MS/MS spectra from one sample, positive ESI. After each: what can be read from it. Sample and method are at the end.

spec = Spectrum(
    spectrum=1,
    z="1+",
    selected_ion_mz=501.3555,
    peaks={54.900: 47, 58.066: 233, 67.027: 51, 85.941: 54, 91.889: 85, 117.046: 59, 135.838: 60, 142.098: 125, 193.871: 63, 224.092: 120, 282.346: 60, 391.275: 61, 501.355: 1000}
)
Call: Composition C29H50NaO5+; not identified further. This ion alone may not settle the call. Observed at 5.5 min.

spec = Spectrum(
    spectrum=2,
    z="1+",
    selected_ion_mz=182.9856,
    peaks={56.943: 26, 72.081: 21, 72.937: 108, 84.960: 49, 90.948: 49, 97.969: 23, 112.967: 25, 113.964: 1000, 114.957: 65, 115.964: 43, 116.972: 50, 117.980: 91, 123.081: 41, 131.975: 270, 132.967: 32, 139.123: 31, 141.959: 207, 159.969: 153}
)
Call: Likely inorganic or metal-containing ion. Estimated probability 0.80. Observed at 5.4 min.

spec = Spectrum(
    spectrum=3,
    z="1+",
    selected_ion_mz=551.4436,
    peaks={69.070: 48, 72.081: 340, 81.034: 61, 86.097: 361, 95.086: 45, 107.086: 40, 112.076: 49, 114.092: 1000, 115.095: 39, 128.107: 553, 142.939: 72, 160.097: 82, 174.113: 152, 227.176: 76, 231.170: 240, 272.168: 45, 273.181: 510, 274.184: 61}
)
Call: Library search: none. Ranked ion formulas (unconfirmed): C32H59N2O5+ (88% of fragment height). Low-mass fragments fit 174.113 C8H16NO3+, 128.107 C7H14NO+, 114.092 C6H12NO+, 86.097 C5H12N+, 72.081 C4H10N+. Commonly read as 86.097 (leucine or isoleucine immonium), though other structures fit. Observed at 5.5 min.

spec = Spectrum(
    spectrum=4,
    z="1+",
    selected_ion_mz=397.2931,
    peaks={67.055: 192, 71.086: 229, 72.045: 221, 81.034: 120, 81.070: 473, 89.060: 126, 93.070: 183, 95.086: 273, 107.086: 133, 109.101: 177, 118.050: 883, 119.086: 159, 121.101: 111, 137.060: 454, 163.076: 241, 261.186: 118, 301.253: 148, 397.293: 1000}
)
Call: Composition C21H42NaO5+; not identified further. This ion alone may not settle the call. Estimated probability 0.91. Observed at 5.4 min.

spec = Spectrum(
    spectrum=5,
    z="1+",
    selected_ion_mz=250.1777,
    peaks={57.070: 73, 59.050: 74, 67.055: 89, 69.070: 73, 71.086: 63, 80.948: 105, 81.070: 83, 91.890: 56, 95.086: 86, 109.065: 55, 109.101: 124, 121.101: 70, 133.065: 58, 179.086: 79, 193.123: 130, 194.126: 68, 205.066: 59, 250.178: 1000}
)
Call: Composition C13H25NNaO2+; not identified further. This ion alone may not settle the call. Estimated probability 0.98. Observed at 5.5 min.

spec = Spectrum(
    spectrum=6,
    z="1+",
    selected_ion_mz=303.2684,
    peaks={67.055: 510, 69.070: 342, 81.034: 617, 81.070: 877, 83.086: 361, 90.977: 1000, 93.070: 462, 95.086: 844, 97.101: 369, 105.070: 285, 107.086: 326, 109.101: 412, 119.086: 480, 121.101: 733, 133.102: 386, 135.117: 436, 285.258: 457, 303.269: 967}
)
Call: Composition C21H35O+; not identified further. Estimated probability 1.00. Observed at 5.4 min.

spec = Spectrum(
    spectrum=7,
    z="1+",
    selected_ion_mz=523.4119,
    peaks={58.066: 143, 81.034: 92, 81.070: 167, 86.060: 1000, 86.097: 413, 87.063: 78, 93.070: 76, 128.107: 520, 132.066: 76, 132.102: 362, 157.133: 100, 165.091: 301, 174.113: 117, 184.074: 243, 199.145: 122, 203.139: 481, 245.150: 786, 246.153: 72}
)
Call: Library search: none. Ranked ion formulas (unconfirmed): C30H55N2O5+ (85% of fragment height). Low-mass fragments fit 132.102 C6H14NO2+, 128.107 C7H14NO+, 86.097 C5H12N+, 86.060 C4H8NO+, 81.070 C6H9+. Observed at 5.3 min.

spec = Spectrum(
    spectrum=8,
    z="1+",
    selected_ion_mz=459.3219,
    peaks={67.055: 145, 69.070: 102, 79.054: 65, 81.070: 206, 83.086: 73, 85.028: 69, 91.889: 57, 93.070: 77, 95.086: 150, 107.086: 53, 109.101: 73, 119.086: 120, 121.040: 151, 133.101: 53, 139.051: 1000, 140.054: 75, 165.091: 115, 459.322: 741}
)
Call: Ion formula probably C27H43N2O4+. Estimated probability 0.58. Observed at 5.4 min.

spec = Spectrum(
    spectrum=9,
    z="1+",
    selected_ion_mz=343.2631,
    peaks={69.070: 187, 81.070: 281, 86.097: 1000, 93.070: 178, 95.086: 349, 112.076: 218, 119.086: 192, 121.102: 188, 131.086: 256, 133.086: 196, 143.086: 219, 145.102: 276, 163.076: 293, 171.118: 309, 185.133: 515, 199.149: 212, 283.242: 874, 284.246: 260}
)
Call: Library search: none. Formula: undetermined. Losses from the precursor: C2H4O2 to 283.242. Low-mass fragments fit 171.118 C13H15+, 145.102 C11H13+, 95.086 C7H11+, 86.097 C5H12N+, 81.070 C6H9+. Commonly read as 86.097 (leucine or isoleucine immonium), though other structures fit. Observed at 5.5 min.

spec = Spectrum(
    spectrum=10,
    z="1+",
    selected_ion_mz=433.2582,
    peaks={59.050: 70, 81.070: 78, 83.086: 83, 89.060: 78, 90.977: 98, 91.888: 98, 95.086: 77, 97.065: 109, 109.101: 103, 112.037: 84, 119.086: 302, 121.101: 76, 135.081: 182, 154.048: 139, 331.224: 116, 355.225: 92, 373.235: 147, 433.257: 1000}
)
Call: Ion formula probably C25H37O6+. Estimated probability 0.82. Observed at 5.3 min.

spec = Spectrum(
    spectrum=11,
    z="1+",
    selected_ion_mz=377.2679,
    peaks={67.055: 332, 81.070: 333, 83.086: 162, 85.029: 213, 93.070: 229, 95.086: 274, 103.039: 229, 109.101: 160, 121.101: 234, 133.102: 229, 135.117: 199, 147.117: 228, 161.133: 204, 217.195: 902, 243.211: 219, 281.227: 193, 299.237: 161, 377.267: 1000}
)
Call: Ion formula probably C21H38NaO4+. Estimated probability 0.64. Observed at 5.3 min.

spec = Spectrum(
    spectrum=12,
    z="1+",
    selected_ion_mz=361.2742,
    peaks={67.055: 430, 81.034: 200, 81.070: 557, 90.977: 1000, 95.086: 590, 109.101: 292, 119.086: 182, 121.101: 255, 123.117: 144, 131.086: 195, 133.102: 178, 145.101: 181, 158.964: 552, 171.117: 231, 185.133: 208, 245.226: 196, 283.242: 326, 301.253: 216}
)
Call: Composition C23H37O3+; not identified further. Estimated probability 0.93. Observed at 5.5 min.

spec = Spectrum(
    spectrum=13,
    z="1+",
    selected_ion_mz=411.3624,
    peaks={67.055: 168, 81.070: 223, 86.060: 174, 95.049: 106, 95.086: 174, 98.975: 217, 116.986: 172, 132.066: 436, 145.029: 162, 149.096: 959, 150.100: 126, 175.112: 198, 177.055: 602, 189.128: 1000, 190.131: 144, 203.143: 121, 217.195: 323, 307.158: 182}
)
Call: Tentatively CC(C)=CCCC(C)CCCC(C)=CCCC1(C)CCc2cc(C)c(C)c(C)c2O1 or a related isomer (C29H46O, [M+H]+). Class: Prenol lipids. This scan alone may not settle the call. Estimated probability 0.50. Observed at 5.3 min.
Chance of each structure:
CC(C)=CCCC(C)CCCC(C)=CCCC1(C)CCc2cc(C)c(C)c(C)c2O1 as [M+H]+: 0.08
CC(C)=CCCC(C)CCCC(C)CCCC1(C)CCc2c(C)c(O)c(C)c(C)c2O1 as [M+H-H2O]+: 0.05
not listed: 0.87

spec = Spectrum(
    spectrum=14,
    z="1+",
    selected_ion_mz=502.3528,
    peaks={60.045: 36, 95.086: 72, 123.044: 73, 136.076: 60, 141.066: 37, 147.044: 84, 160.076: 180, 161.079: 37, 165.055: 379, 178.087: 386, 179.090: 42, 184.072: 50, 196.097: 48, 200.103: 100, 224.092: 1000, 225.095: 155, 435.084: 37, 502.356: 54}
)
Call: Ion formula probably C30H48NO5+. This ion alone may not settle the call. Estimated probability 0.76. Observed at 5.3 min.

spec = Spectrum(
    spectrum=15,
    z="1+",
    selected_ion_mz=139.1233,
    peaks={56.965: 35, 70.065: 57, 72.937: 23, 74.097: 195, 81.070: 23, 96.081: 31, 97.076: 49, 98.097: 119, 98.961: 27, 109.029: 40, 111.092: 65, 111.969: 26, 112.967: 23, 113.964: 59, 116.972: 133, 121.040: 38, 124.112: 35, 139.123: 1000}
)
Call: Ion formula probably C8H15N2+. This spectrum alone may not be enough to confirm it. Estimated probability 0.78. Observed at 5.4 min.

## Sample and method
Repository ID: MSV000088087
